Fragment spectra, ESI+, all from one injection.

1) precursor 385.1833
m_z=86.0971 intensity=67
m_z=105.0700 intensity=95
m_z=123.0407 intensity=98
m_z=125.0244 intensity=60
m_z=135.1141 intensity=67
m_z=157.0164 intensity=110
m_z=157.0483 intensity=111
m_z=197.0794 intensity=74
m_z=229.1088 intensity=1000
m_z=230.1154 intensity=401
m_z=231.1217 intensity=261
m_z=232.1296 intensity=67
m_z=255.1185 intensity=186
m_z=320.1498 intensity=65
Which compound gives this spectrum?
Low-mass fragments fit 105.0700 C8H9+, 86.0971 C5H12N+. RT = 315 s

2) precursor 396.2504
m_z=97.1019 intensity=42 id=C7H13+
m_z=121.1022 intensity=44
m_z=123.0809 intensity=53 id=C8H11O+
m_z=123.1156 intensity=55
m_z=155.0095 intensity=63 id=C3H8O5P+
m_z=195.1049 intensity=45
m_z=209.0802 intensity=50
m_z=224.2373 intensity=1000 id=C15H30N+ (loss of C3H9O6P)
m_z=225.2396 intensity=193
m_z=242.2485 intensity=247 id=C15H32NO+ (loss of C3H7O5P)
m_z=243.2517 intensity=64
m_z=251.0890 intensity=36
m_z=322.2121 intensity=112
m_z=394.2198 intensity=40
Identity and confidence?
Ion C18H39NO6P+, likely [M+H]+ of C18H38NO6P; structure open. RT = 336 s

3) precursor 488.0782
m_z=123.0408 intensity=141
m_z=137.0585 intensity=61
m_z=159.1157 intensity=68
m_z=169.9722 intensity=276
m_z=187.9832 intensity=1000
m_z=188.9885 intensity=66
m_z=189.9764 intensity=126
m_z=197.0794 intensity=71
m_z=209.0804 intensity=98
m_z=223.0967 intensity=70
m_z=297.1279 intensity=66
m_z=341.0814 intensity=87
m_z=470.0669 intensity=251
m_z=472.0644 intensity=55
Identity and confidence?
Likely inorganic or metal-containing ion. RT = 290 s

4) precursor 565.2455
m_z=179.0692 intensity=15
m_z=193.0838 intensity=16
m_z=195.0953 intensity=19
m_z=197.0760 intensity=13
m_z=209.0780 intensity=20
m_z=279.1238 intensity=12
m_z=493.2607 intensity=20 id=C31H33N4O2+ (loss of C2O3)
m_z=506.2297 intensity=40
m_z=507.2362 intensity=14 id=C31H31N4O3+ (loss of C2H2O2)
m_z=521.2672 intensity=12
m_z=537.2471 intensity=33 id=C32H33N4O4+ (loss of CO)
m_z=538.2585 intensity=22
m_z=547.2388 intensity=12
m_z=565.2451 intensity=1000 id=C33H33N4O5+ (precursor)
What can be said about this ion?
Tentative composition C33H33N4O5+. This scan alone may not settle the call. RT = 411 s.
Possible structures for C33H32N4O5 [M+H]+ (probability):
C=CC1=C(C)c2nc1cc1[nH]c(cc3nc(cc4[nH]c([o+]2)c(C=C)c4C)C(C)=C3CCC(=O)O)c(CCC(=O)[O-])c1C, p=0.07
C=CC1=C(C)C2=NC1=Cc1[nH]c(c(CCC(=O)O)c1C)C=C1N=C(C=C3N=C(O2)C(C=C)=C3C)C(C)=C1CCC(=O)O, p=0.04
other, p=0.89

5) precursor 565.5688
m_z=123.0415 intensity=103
m_z=137.0547 intensity=84
m_z=181.0831 intensity=120
m_z=193.0844 intensity=109
m_z=281.2970 intensity=171
m_z=282.2794 intensity=885 id=C18H36NO+
m_z=283.2845 intensity=172
m_z=295.1498 intensity=93
m_z=299.3071 intensity=242
m_z=309.3269 intensity=241 id=C20H41N2+
m_z=310.3102 intensity=1000 id=C20H40NO+
m_z=311.3088 intensity=144
m_z=325.1600 intensity=83
m_z=327.3372 intensity=162 id=C20H43N2O+
Identity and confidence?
Tentative composition C36H73N2O2+. This scan alone may not settle the call. RT = 533 s.
Possible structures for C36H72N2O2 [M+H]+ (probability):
N-[2-(hexadecanoylamino)ethyl]octadecanamide, CCCCCCCCCCCCCCCCCC(=O)NCCNC(=O)CCCCCCCCCCCCCCC, p=0.15
N-[4-(hexadecanoylamino)butyl]hexadecanamide, CCCCCCCCCCCCCCCC(=O)NCCCCNC(=O)CCCCCCCCCCCCCCC, p=0.10
other, p=0.75

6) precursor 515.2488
m_z=97.0661 intensity=563
m_z=123.0400 intensity=953
m_z=135.0778 intensity=404 id=C7H12NaO+
m_z=179.0699 intensity=570
m_z=179.1056 intensity=466 id=C11H15O2+
m_z=181.0825 intensity=791
m_z=195.0996 intensity=664
m_z=197.0764 intensity=780
m_z=209.0773 intensity=390
m_z=237.1083 intensity=1000
m_z=239.1260 intensity=412 id=C11H20NaO4+
m_z=251.1226 intensity=484
m_z=271.1169 intensity=556 id=C13H19O6+
m_z=329.1533 intensity=397
Identity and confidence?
Tentative composition C23H40NaO11+. This scan alone may not settle the call. RT = 426 s

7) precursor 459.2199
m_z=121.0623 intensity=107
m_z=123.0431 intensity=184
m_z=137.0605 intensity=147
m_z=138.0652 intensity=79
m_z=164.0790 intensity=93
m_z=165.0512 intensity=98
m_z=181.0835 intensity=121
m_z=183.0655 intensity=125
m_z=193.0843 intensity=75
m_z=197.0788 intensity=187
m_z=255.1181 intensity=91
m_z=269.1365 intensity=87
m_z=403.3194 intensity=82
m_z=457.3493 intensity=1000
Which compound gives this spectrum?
Reads as magnesium adduct ion (MgC16H38N3O8Cl+). This scan alone may not settle the call. RT = 469 s

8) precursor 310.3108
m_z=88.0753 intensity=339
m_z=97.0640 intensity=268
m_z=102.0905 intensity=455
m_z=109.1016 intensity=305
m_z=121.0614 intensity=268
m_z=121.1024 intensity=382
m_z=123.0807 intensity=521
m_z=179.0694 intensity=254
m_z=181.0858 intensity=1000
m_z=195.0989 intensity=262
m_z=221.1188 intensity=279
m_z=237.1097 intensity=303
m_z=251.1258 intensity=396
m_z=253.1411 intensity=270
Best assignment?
Tentative composition C20H40NO+. This scan alone may not settle the call. Some main peaks are unassigned, so the spectrum may be mixed. RT = 538 s

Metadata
Source: Ceratotherium simum simum
Acquired on: maXis
Preparation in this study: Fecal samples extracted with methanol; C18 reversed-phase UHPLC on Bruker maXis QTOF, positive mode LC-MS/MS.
Material: feces
Method: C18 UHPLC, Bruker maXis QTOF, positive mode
Extract: methanol
Title: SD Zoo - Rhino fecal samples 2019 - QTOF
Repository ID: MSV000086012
